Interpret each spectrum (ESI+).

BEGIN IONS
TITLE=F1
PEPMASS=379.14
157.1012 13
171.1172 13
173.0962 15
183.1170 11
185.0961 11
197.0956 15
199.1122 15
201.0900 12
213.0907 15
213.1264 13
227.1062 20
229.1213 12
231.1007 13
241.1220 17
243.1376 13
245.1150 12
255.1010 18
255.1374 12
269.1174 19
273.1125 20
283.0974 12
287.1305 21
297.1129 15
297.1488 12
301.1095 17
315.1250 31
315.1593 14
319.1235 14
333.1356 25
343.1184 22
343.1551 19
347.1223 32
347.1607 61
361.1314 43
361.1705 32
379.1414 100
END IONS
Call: No formula scored well. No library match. It comes off at 4.5 min.

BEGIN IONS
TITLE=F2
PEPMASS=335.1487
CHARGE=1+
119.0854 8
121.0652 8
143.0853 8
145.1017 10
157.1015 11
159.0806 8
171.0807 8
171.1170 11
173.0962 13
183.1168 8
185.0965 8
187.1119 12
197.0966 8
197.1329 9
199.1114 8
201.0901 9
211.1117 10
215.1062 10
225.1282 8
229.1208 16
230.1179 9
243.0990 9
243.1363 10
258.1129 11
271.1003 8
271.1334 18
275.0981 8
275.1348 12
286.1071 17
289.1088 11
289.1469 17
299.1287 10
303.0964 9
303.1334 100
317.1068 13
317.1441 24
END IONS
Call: By mass alone: 143.0853 C11H11+, 121.0652 C8H9O+, 119.0854 C9H11+. No formula scored well. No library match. It comes off at 4.5 min.

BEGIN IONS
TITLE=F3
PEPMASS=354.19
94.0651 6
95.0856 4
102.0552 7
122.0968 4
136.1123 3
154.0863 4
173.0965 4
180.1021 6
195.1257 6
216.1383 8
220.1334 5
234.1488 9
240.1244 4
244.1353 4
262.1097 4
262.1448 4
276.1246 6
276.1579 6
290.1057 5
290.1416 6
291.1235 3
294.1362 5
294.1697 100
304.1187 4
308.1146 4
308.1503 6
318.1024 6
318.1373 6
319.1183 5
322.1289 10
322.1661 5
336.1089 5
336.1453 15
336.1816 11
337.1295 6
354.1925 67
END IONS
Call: By mass alone: 102.0552 C4H8NO2+, 94.0651 C6H8N+. No formula scored well. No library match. It comes off at 4.5 min.

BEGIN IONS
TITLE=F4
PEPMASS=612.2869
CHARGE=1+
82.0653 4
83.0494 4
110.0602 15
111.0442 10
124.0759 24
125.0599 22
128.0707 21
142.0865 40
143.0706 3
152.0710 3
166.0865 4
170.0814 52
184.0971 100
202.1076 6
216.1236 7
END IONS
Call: By mass alone: 170.0814 C8H12NO3+, 142.0865 C7H12NO2+, 128.0707 C6H10NO2+, 125.0599 C7H9O2+, 124.0759 C7H10NO+, 111.0442 C6H7O2+, 110.0602 C6H8NO+. No formula scored well. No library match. It comes off at 4.5 min.

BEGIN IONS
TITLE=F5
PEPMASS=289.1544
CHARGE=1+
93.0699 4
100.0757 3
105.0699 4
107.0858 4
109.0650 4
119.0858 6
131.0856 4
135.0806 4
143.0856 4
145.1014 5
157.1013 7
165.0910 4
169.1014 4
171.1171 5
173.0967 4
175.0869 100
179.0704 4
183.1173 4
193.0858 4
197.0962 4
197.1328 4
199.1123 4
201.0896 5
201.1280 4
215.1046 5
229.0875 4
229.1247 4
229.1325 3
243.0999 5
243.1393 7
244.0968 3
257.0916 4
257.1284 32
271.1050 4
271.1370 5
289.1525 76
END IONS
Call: By mass alone: 119.0858 C9H11+. No formula scored well. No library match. It comes off at 4.5 min.

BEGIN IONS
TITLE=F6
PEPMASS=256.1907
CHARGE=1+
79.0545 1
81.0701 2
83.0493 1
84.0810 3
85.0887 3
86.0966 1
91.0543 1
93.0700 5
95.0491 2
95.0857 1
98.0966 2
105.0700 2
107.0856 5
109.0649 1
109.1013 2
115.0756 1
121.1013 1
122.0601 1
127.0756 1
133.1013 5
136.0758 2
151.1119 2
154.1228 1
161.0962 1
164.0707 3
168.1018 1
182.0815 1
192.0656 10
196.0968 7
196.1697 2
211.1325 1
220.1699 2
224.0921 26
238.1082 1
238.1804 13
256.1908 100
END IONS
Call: By mass alone: 154.1228 C9H16NO+, 151.1119 C10H15O+, 109.1013 C8H13+, 107.0856 C8H11+, 98.0966 C6H12N+, 95.0491 C6H7O+, 93.0700 C7H9+, 84.0810 C5H10N+, 81.0701 C6H9+. No formula scored well. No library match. It comes off at 4.6 min.

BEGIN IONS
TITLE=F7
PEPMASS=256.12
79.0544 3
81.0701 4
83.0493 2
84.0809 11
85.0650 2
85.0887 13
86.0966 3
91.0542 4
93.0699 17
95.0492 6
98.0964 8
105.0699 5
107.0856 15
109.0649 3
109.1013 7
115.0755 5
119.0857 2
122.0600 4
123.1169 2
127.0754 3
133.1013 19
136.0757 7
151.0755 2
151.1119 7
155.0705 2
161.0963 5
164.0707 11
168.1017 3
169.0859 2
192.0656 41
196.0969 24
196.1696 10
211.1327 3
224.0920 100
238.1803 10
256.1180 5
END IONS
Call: By mass alone: 151.1119 C10H15O+, 136.0757 C8H10NO+, 109.1013 C8H13+, 107.0856 C8H11+, 98.0964 C6H12N+, 95.0492 C6H7O+, 93.0699 C7H9+, 84.0809 C5H10N+. No formula scored well. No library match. It comes off at 4.6 min.

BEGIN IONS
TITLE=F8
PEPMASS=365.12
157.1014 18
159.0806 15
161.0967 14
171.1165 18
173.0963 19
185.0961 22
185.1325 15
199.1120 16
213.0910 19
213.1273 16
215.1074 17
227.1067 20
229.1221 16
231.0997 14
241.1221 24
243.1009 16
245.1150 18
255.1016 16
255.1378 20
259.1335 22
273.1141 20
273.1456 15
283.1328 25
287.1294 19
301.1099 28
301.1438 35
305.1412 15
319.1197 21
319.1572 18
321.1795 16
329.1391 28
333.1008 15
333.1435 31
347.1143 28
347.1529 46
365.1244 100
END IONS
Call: Reads as calcium adduct ion (CaC16H25N2O3S+). It comes off at 4.7 min.

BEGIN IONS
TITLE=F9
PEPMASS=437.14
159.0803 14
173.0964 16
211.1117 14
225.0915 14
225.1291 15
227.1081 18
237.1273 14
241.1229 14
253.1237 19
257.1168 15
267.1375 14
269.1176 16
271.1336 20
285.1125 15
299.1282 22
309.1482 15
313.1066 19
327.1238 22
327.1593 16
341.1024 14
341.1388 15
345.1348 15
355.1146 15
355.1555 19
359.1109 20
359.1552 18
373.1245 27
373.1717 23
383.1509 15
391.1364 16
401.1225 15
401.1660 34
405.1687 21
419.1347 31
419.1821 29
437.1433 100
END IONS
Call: Likely metal adduct ion. It comes off at 4.7 min.

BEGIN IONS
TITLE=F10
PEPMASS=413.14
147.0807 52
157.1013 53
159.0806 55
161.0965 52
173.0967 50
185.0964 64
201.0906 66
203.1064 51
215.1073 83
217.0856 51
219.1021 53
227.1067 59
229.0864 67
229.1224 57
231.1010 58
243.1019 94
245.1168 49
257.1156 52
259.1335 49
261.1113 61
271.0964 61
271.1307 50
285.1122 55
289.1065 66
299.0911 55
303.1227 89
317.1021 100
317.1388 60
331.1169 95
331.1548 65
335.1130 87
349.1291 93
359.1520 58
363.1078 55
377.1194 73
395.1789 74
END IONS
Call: Reads as calcium adduct ion (CaC14H31NO8S+). It comes off at 4.7 min.

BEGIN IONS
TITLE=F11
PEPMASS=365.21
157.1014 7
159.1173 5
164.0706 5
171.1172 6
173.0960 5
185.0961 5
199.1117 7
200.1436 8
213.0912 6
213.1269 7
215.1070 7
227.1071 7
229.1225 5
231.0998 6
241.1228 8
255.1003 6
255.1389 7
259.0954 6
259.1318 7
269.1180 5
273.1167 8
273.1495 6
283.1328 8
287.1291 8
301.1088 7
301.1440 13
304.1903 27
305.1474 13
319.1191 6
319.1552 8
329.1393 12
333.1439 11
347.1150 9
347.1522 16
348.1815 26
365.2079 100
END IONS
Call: By mass alone: 159.1173 C12H15+. No formula scored well. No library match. It comes off at 4.8 min.

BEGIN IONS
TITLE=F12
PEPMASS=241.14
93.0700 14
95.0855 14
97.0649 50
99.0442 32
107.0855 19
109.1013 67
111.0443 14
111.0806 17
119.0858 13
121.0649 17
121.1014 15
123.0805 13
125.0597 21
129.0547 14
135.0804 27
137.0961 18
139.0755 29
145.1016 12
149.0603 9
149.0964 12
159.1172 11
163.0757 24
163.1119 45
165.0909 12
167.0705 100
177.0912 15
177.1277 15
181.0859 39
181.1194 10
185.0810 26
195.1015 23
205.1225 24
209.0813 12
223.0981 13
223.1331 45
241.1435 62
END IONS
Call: No formula scored well. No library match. It comes off at 4.8 min.

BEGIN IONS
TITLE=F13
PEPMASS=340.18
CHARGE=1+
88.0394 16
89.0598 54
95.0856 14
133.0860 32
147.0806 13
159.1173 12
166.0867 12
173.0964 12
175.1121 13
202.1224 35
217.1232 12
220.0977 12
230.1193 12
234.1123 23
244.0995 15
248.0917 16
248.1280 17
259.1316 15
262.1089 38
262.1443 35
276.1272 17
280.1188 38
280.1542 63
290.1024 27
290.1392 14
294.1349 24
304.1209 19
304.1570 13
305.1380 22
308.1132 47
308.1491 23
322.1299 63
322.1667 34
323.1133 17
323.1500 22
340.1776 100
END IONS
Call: Reads as calcium adduct ion (CaC16H30NO4+). It comes off at 4.8 min.

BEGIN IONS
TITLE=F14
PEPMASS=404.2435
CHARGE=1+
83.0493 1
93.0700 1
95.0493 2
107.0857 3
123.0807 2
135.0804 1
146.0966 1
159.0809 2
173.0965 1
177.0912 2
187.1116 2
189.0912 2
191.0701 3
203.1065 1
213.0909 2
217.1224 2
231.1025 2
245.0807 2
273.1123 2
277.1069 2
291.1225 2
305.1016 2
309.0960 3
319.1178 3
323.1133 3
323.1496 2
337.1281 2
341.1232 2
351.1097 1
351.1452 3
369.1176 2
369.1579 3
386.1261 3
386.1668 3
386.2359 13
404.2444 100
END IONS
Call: By mass alone: 146.0966 C10H12N+, 135.0804 C9H11O+, 123.0807 C8H11O+, 107.0857 C8H11+, 95.0493 C6H7O+, 93.0700 C7H9+, 83.0493 C5H7O+. No formula scored well. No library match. It comes off at 4.8 min.

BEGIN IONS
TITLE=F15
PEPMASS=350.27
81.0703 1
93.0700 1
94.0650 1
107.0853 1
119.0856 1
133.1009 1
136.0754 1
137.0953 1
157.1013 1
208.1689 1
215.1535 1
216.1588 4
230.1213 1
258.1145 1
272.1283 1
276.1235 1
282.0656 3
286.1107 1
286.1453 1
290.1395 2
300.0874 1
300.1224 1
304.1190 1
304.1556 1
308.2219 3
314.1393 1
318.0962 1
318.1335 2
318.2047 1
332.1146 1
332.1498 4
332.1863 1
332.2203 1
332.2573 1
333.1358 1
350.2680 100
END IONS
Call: By mass alone: 119.0856 C9H11+, 107.0853 C8H11+, 94.0650 C6H8N+, 93.0700 C7H9+, 81.0703 C6H9+. No formula scored well. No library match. It comes off at 4.9 min.

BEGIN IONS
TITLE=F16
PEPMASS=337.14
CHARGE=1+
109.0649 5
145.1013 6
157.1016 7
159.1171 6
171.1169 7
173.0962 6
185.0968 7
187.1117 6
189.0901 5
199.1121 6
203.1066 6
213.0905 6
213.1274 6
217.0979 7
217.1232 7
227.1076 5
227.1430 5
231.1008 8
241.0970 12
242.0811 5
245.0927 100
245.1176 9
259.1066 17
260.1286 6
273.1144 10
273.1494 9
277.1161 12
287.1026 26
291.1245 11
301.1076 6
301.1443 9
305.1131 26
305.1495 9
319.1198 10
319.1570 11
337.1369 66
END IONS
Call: By mass alone: 159.1171 C12H15+, 109.0649 C7H9O+. No formula scored well. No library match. It comes off at 4.9 min.

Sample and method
Source given for the study: environmental samples
Instrument: Q Exactive
Study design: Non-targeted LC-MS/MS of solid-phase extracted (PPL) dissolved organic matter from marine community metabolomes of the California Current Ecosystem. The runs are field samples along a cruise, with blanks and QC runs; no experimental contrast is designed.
Material: seawater dissolved organic matter
Latitude and longitude as deposited: 34.85 N, 121.49 W
Extract: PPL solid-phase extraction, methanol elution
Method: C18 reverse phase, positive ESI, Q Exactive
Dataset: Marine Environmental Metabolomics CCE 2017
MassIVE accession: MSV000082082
